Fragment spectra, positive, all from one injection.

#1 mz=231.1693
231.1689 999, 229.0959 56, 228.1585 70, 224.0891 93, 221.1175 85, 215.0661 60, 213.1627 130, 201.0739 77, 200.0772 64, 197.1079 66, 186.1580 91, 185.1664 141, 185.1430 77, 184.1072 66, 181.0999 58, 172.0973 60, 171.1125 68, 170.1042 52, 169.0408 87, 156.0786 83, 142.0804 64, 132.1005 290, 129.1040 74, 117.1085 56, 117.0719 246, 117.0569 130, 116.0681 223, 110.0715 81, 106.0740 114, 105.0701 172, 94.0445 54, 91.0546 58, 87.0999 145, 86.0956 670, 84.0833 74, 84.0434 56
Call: Ion formula C11H23N2O3+; adduct and structure open. A better scan would help confirm this. Retention time: 1.0 min.

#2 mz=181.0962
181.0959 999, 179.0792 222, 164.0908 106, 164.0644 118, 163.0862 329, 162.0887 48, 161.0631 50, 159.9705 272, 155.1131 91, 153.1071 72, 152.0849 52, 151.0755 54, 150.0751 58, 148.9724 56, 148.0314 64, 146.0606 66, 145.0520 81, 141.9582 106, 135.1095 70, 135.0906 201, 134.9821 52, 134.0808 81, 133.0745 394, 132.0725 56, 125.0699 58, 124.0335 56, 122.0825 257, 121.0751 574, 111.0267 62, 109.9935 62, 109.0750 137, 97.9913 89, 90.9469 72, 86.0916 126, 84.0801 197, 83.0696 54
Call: Ion formula probably C9H13N2O2+. Estimated probability 0.84. Retention time: 1.1 min.
Fragment ions: 84.0801 C5H10N+ (loss of C4H3NO2) | 109.0750 C6H9N2+ (loss of C3H4O2) | 121.0751 C7H9N2+ (loss of C2H4O2) | 125.0699 C6H9N2O+ (loss of C3H4O) | 133.0745 C8H9N2+ (loss of CH4O2) | 135.0906 C8H11N2+ (loss of CH2O2) | 146.0606 C9H8NO+ (loss of H2O + NH3) | 163.0862 C9H11N2O+ (loss of H2O) | 181.0959 precursor

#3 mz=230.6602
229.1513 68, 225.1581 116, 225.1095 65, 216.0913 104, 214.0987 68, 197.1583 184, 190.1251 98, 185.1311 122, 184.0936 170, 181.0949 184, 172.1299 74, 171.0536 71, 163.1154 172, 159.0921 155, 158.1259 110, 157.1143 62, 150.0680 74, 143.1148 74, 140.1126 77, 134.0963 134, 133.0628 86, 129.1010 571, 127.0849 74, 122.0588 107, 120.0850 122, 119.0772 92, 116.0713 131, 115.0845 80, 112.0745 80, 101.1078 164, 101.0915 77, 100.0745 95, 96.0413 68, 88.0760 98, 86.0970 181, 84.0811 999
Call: No formula scored well. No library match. Retention time: 1.5 min.

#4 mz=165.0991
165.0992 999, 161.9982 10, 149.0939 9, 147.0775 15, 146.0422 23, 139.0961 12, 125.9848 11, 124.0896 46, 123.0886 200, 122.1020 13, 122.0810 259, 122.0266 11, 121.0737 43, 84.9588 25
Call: Neutral losses: C2H2O to 123.0886. By mass alone: 122.0810 C4H12NO3+. No formula scored well. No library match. Retention time: 2.1 min.

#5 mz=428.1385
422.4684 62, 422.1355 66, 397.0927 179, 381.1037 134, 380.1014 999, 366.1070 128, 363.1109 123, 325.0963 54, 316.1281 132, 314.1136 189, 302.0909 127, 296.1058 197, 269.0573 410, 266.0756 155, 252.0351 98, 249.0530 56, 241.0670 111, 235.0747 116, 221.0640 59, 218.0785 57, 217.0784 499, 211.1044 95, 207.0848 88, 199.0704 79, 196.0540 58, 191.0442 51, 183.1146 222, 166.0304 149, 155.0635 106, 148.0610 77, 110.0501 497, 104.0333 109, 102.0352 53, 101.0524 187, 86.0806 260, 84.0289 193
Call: Neutral losses: CH5N to 397.0927, C12H20O10 to 104.0333. By mass alone: 104.0333 C3H6NO3+. No formula scored well. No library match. Retention time: 2.3 min.

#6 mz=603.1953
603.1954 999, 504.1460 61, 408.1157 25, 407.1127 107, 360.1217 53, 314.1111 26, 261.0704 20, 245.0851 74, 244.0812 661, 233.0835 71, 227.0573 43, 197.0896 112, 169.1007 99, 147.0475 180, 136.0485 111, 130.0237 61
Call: Formula candidates: C24H35N4O12S+ (score 0.11, explains 98%). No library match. Retention time: 2.3 min.

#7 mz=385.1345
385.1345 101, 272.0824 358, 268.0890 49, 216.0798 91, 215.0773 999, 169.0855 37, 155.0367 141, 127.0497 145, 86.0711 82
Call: Formula candidates: C19H21N4O3S+ (score 0.24, explains 94%). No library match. Retention time: 2.4 min.

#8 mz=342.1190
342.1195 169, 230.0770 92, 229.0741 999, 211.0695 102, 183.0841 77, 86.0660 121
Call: Formula candidates: C15H20NO8+ (score 0.57, explains 82%); C16H24NO3S2+ (score 0.09, explains 87%). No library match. Retention time: 2.5 min.

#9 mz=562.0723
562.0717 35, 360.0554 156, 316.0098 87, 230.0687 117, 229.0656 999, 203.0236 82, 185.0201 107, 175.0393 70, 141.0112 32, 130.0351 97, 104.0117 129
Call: No formula scored well. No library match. Retention time: 2.5 min.

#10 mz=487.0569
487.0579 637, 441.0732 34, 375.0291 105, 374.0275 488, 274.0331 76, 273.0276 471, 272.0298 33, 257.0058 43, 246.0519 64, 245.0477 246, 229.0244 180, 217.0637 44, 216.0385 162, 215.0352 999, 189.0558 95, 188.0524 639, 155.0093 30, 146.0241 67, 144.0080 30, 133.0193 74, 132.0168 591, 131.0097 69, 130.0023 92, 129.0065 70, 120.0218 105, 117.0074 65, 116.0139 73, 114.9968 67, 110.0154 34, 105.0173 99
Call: By mass alone: 105.0173 C3H5O4+. Formula candidates: C23H16N2NaO7S+ (score 0.09, explains 100%). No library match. Retention time: 3.0 min.

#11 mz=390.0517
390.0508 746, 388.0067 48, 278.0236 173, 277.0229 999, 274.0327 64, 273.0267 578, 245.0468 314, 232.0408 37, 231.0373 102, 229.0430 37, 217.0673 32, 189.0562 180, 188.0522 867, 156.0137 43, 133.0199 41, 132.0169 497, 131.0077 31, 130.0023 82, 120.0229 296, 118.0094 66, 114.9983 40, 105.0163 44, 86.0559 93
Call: Formula candidates: C18H11F3N3O2S+ (score 0.09, explains 94%). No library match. Retention time: 3.0 min.

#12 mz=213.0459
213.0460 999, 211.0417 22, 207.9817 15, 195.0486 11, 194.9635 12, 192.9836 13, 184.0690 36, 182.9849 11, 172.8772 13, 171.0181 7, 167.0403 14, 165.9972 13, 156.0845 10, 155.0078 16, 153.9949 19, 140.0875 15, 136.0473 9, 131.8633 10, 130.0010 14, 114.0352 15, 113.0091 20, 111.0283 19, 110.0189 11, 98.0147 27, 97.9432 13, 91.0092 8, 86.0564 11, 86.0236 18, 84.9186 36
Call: Neutral losses: CH2O2 to 167.0403. By mass alone: 86.0236 C3H4NO2+. No formula scored well. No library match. Retention time: 3.2 min.

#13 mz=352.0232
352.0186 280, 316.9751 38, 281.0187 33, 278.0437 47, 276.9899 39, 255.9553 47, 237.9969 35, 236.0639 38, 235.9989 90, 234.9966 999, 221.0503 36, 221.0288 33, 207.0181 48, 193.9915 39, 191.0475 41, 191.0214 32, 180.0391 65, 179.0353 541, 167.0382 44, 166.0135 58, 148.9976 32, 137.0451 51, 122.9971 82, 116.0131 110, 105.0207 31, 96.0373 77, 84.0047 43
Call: Formula candidates: C13H10N3O7S+ (score 0.51, explains 89%). The first would be C13H9N3O7S as [M+H]+. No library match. Retention time: 3.2 min.

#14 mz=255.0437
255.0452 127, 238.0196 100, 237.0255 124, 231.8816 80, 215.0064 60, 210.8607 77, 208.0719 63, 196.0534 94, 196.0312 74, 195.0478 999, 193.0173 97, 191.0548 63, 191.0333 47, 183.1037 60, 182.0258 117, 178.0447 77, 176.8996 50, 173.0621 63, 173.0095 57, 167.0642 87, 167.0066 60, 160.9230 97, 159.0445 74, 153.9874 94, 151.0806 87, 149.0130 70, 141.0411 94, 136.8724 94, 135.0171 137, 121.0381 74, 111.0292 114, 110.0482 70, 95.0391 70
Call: Formula candidates: C10H11N2O4S+ (score 0.54, explains 55%). The first would be C10H10N2O4S as [M+H]+. If C10H11N2O4S+: fragment formulas: 191.0333 C10H7O4+, 182.0258 C8H8NO2S+, 167.0642 C8H11N2S+, 159.0445 C10H7O2+, 121.0381 C6H5N2O+. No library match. Retention time: 3.4 min.

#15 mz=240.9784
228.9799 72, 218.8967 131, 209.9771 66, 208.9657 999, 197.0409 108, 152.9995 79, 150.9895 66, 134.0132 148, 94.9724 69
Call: Likely inorganic or metal-containing ion. A better scan would help confirm this. Estimated probability 0.74. Retention time: 3.7 min.

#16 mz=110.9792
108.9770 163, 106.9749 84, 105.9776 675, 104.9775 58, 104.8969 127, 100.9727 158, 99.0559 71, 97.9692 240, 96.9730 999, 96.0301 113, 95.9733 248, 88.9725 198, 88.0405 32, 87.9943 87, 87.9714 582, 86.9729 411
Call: Likely inorganic or metal-containing ion. Estimated probability 0.80. Retention time: 4.9 min.

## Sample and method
Species named by the depositors: Escherichia coli
Instrument: maXis 4G
Study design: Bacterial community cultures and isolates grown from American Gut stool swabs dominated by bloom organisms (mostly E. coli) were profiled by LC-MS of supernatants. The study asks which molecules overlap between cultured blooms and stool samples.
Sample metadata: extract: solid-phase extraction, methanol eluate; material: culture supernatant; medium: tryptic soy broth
Project: AMG Bloom Attack
Keywords: bacteria, cultures, bloom
